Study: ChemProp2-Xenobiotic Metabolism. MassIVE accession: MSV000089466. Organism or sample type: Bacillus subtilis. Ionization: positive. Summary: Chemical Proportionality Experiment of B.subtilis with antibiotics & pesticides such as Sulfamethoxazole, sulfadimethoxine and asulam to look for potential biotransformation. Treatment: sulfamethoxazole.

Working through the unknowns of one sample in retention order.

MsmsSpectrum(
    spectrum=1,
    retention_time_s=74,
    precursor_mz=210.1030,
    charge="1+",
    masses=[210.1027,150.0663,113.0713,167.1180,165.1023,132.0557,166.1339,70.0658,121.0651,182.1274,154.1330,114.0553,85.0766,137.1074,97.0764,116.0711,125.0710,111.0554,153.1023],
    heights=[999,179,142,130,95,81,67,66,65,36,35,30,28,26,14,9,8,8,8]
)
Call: Precursor loses C6H6 to 132.0557. By mass alone: 132.0557 C7H6N3+, 85.0766 C4H9N2+.

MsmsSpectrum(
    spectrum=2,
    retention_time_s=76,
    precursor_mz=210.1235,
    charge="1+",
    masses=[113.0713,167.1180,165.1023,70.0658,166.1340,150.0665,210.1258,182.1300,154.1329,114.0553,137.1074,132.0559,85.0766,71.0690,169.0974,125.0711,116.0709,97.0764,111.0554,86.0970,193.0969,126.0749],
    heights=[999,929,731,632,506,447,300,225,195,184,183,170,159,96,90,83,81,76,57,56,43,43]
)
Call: Best ion formula, uncertain: C10H16N3O2+. (p = 0.59).
Peak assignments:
m/z 70.0658 C4H8N+ loss of C6H8N2O2
m/z 85.0766 C4H9N2+ loss of C6H7NO2
m/z 86.0970 C5H12N+ loss of C5H4N2O2
m/z 97.0764 C5H9N2+ loss of C5H7NO2
m/z 111.0554 C5H7N2O+ loss of C5H9NO
m/z 113.0713 C5H9N2O+ loss of C5H7NO
m/z 114.0553 C5H8NO2+ loss of C5H8N2
m/z 116.0709 C5H10NO2+ loss of C5H6N2
m/z 125.0711 C6H9N2O+ loss of C4H7NO
m/z 132.0559 C7H6N3+ loss of C3H10O2
m/z 137.1074 C8H13N2+ loss of C2H3NO2
m/z 150.0665 C7H8N3O+ loss of C3H8O
m/z 165.1023 C9H13N2O+ loss of CH3NO
m/z 166.1340 C9H16N3+ loss of CO2
m/z 167.1180 C9H15N2O+ loss of HNCO
m/z 169.0974 C8H13N2O2+ loss of C2H3N
m/z 182.1300 C9H16N3O+ loss of CO
m/z 193.0969 C10H13N2O2+ loss of NH3
m/z 210.1258 C10H16N3O2+ (precursor)

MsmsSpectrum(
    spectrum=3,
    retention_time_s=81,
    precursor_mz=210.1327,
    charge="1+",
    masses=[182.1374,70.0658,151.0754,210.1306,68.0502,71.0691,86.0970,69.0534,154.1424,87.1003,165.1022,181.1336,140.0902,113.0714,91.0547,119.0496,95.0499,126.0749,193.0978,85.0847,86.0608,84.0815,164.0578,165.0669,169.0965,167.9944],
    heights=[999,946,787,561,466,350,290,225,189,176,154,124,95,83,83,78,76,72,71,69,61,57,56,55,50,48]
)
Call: Precursor loses CO to 182.1374. By mass alone: 113.0714 C5H9N2O+, 91.0547 C7H7+, 86.0970 C5H12N+. Often a marker: 86.0970 (leucine or isoleucine immonium); isomers are possible.

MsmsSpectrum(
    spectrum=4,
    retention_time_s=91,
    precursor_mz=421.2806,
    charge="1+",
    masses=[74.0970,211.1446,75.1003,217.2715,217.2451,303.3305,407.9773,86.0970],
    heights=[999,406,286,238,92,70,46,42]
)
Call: The ion is C22H37N4O4+. A better scan would help confirm this. (p = 0.98).
Ranked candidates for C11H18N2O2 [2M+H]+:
Cyclo(proline-leucine), CC(C)CC1NC(=O)C2CCCN2C1=O 30%
CCCCC1NC(=O)C2CCCN2C1=O 3%
CC(C)C1C(=O)N2CCCC2C(=O)N1C 3%
none of these 64%
Peak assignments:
m/z 74.0970 C4H12N+
m/z 86.0970 C5H12N+
m/z 211.1446 C11H19N2O2+

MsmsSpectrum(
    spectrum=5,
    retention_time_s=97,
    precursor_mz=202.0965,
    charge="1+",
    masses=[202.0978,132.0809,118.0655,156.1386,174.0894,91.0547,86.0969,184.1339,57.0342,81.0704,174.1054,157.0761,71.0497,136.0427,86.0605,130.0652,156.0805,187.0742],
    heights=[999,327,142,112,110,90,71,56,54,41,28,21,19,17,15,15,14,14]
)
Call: By mass alone: 157.0761 C10H9N2+, 132.0809 C9H10N+, 118.0655 C8H8N+, 91.0547 C7H7+, 86.0969 C5H12N+, 81.0704 C6H9+, 71.0497 C4H7O+. Often a marker: 91.0547 (benzyl or tropylium), 86.0969 (leucine or isoleucine immonium); isomers are possible.

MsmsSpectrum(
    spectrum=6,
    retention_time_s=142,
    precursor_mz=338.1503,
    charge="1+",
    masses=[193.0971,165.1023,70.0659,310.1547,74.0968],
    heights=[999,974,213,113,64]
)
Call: Likely formula C19H19N3O3 ([M+H]+, ion C19H20N3O3+). (p = 0.84).
Peak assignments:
m/z 70.0659 C4H8N+
m/z 74.0968 C4H12N+
m/z 165.1023 C9H13N2O+ loss of C10H7NO2
m/z 193.0971 C10H13N2O2+ loss of C9H7NO
m/z 310.1547 C18H20N3O2+ loss of CO

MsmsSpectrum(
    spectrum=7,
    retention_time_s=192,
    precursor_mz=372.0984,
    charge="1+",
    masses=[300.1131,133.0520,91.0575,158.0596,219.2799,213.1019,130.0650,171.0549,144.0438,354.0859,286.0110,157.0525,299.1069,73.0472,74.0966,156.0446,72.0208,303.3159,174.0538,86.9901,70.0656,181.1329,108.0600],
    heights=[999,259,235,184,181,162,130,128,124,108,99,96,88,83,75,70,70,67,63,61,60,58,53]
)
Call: By mass alone: 130.0650 C9H8N+, 74.0966 C4H12N+, 70.0656 C4H8N+.

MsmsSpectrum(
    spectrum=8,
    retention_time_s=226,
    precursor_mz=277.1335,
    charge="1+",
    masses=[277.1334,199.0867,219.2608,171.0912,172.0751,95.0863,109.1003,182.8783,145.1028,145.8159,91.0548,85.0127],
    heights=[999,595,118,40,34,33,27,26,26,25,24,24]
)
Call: The ion is C18H17N2O+. A better scan would help confirm this. (p = 0.92).
Peak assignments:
m/z 91.0548 C7H7+ loss of C11H10N2O
m/z 95.0863 C7H11+ loss of C11H6N2O
m/z 171.0912 C11H11N2+ loss of C7H6O
m/z 172.0751 C11H10NO+ loss of C7H7N
m/z 199.0867 C12H11N2O+ loss of C6H6
m/z 277.1334 C18H17N2O+ (precursor)

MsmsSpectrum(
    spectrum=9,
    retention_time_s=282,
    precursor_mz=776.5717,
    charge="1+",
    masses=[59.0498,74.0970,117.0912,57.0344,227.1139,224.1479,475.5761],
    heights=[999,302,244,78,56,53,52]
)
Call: By mass alone: 117.0912 C6H13O2+, 74.0970 C4H12N+.

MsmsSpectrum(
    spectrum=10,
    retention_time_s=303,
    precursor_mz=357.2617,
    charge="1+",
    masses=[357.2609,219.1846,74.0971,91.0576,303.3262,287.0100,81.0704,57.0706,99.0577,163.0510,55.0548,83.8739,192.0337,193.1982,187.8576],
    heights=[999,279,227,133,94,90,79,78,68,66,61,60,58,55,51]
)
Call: Best ion formula, uncertain: C23H34NO2+. The selected precursor is its M+1 isotope peak.

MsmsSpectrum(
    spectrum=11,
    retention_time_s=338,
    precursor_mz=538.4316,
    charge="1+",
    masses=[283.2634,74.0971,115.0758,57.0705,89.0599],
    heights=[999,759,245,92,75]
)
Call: By mass alone: 115.0758 C6H11O2+, 89.0599 C4H9O2+.

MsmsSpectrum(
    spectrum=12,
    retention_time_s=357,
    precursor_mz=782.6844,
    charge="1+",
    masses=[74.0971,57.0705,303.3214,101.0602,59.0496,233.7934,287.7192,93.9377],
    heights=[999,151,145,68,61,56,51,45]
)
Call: By mass alone: 101.0602 C5H9O2+, 59.0496 C3H7O+, 57.0705 C4H9+.

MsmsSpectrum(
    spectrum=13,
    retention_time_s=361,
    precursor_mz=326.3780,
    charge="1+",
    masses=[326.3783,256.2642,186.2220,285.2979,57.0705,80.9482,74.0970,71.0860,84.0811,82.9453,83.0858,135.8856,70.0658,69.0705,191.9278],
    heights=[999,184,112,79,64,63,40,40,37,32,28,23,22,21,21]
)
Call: The ion is C22H48N+. A better scan would help confirm this.

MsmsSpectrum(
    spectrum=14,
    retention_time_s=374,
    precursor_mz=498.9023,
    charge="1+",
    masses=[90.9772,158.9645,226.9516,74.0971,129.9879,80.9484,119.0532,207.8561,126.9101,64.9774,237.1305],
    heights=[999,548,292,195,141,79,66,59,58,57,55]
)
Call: Probably not a sample metabolite as such: salt cluster ion, C7H3O10F6Na6+. (p = 0.96)

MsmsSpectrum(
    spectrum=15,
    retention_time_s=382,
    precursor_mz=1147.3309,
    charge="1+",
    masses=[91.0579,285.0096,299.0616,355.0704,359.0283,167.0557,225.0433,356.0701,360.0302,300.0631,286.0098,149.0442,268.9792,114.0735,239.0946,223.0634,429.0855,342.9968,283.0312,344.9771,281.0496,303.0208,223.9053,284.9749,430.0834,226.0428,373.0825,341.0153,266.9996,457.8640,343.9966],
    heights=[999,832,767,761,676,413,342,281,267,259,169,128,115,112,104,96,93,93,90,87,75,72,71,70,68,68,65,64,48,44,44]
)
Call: Reads as siloxane background ion. (p = 0.95)

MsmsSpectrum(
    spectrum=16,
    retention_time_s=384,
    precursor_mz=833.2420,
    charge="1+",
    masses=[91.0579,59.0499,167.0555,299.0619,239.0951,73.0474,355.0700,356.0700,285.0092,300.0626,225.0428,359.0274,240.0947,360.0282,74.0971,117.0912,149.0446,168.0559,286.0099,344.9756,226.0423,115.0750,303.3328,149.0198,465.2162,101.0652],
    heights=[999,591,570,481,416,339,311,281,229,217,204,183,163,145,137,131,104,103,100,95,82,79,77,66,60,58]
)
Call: Reads as siloxane background ion. (p = 0.95)
